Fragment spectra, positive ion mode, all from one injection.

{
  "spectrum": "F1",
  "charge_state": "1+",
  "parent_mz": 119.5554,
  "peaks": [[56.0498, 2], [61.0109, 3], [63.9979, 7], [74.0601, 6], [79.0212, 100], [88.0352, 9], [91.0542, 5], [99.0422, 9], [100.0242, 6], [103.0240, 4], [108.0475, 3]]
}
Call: Unknown. Elutes at 6.2 min.

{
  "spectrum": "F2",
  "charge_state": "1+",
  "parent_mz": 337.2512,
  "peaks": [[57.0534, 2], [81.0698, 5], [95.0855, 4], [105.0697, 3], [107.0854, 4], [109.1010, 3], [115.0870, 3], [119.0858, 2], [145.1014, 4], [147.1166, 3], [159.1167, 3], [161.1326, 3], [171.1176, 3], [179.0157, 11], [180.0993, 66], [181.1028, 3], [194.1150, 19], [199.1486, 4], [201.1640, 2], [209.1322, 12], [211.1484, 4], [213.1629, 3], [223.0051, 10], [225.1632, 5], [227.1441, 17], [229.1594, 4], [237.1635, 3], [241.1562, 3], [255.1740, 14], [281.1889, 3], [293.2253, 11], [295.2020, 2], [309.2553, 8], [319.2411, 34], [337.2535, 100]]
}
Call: Ion formula C24H33O+; adduct and structure open. A better scan would help confirm this. Elutes at 6.2 min.

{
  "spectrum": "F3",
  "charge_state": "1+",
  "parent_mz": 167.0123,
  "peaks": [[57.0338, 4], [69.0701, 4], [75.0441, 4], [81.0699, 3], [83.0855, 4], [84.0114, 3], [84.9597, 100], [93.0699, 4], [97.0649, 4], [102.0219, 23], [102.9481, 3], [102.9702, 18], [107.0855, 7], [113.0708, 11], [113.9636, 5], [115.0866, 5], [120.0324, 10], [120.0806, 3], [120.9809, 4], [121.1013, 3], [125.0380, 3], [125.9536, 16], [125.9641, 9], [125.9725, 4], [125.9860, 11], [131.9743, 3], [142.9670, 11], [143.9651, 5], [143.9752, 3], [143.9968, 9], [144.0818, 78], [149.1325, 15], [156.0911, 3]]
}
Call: Likely calcium adduct ion: CaC5H7N2O2+. Estimated probability 0.60. Elutes at 6.2 min.

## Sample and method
Sample origin: Pan troglodytes
Mass spectrometer: Q Exactive
Study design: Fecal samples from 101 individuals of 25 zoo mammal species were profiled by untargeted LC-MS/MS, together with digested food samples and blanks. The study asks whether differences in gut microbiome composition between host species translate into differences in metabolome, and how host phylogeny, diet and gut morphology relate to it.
Method: LC-MS/MS, Q Exactive, DDA
Material: feces
Extract: 50% methanol
Data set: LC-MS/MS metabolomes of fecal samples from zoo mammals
Tags: Feces
Accession: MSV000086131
